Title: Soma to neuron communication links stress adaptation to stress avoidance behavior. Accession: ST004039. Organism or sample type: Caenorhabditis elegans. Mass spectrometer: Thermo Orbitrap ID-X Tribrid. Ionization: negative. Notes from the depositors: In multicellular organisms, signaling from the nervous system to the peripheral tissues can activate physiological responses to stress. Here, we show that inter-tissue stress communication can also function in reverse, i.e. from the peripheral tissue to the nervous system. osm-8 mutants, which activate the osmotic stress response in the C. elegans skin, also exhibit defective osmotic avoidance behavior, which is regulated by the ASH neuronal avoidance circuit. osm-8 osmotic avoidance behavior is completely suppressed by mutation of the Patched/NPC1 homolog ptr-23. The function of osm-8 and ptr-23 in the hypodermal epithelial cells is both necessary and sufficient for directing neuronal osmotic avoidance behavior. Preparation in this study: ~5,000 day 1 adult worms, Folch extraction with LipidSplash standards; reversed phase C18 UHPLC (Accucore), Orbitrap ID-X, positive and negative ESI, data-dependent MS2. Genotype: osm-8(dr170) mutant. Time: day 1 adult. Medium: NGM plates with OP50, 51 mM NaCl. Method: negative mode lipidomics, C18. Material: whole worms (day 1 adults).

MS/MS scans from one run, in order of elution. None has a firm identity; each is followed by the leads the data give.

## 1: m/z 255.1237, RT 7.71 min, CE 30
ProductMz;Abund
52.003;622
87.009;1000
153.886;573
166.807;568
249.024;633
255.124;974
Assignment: Tentative composition C13H19O5-. The spectrum may be mixed.

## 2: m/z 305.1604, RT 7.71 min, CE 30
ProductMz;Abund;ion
59.014;1000;C2H3O2-
113.061;271;C6H9O2- loss of C8H16O5
118.941;147;
141.017;707;
243.306;141;
Assignment: Tentative composition C14H25O7-. Confidence 0.67. The spectrum may be mixed.

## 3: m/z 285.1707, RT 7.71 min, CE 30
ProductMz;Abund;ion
51.025;315;
59.014;1000;C2H3O2-
87.009;345;C3H3O3- loss of C12H22O2
267.198;356;
285.172;352;C15H25O5- precursor
Assignment: Tentative composition C15H25O5-. Confidence 0.62. The spectrum may be mixed.

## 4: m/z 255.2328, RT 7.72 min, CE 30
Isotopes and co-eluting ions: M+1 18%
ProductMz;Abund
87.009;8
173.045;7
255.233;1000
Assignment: Tentative composition C16H31O2-. A better scan would help confirm this.

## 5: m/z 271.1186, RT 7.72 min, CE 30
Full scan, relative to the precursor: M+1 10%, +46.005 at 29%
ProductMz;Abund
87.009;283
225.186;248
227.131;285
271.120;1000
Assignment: Tentative composition C13H19O6-. A better scan would help confirm this.

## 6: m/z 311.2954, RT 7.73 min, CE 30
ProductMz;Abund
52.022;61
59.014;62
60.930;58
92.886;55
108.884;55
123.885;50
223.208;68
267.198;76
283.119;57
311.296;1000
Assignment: Tentative composition C20H39O2-. The spectrum may be mixed.

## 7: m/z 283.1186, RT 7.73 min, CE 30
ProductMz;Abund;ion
57.035;686;C3H5O-
83.050;1000;C5H7O-
97.065;645;C6H9O- loss of C8H10O5
99.046;585;C5H7O2- loss of C9H12O4
201.025;640;
Assignment: Tentative composition C14H19O6-. Confidence 0.81. The spectrum may be mixed.
Structure candidates for C14H20O6 [M-H]-, most likely first: Clonostachydiol, CC1CCC(O)C=CC(=O)OC(C)C(O)C=CC(=O)O1 9% | C=CC1CC(OC(C)=O)C(C(O)C=C(C)CC(=O)O)O1 4% | none of these 87%

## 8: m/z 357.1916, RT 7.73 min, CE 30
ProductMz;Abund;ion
59.014;1000;C2H3O2-
70.041;285;
87.002;238;
87.009;668;C3H3O3-
106.942;272;
113.061;317;C6H9O2-
163.061;285;C6H11O5- loss of C12H18O2
346.675;288;
357.190;608;C18H29O7- precursor
Assignment: Tentative composition C18H29O7-. Confidence 0.80. The spectrum may be mixed.

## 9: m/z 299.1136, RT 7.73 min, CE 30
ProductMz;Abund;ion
59.014;938;C2H3O2-
85.030;256;C4H5O2-
87.009;298;C3H3O3-
89.921;231;
217.004;1000;
Assignment: Tentative composition C14H19O7-. Confidence 0.64. The spectrum may be mixed.

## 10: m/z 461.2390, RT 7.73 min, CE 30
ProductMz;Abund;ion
59.014;1000;C2H3O2-
61.988;209;
87.009;240;C3H3O3-
97.067;198;C6H9O-
113.061;331;C6H9O2-
Assignment: Tentative composition C22H37O10-. Confidence 0.89. The spectrum may be mixed.

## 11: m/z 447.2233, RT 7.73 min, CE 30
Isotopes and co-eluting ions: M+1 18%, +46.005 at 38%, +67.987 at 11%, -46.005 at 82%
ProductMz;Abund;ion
59.014;1000;C2H3O2-
66.964;337;
87.009;460;C3H3O3-
96.020;338;
149.895;337;
230.069;300;
Assignment: Tentative composition C21H35O10-. Confidence 0.82.

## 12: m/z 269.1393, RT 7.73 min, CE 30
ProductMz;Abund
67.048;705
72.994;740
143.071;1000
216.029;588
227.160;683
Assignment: Composition C14H21O5-; not identified further. The spectrum may be mixed.

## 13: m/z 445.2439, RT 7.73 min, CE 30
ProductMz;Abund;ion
59.014;1000;C2H3O2-
99.045;215;C5H7O2-
120.141;233;
120.896;214;
141.927;238;
163.045;253;
Assignment: Tentative composition C22H37O9-. A better scan would help confirm this. Confidence 0.89. The spectrum may be mixed.

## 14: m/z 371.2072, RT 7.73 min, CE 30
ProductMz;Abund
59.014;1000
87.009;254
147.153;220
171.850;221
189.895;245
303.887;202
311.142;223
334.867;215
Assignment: Tentative composition C19H31O7-. Much of the strong signal is not assigned to this ion. The spectrum may be mixed.

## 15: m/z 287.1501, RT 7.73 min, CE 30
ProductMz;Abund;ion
59.014;1000;C2H3O2-
87.009;82;C3H3O3-
203.974;110;
227.974;131;
244.278;56;
Assignment: Tentative composition C14H23O6-. Confidence 0.57. The spectrum may be mixed.

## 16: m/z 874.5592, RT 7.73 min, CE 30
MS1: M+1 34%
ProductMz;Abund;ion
165.935;219;
175.070;194;
291.235;567;
301.218;1000;C20H29O2-
491.797;192;
800.534;384;C47H77O8P-•
Assignment: C49H81NO10P-; most likely C48H80NO8P as [M+HCOO]-. No structure assigned. Likely class: Glycerophospholipids. Confidence 0.85.
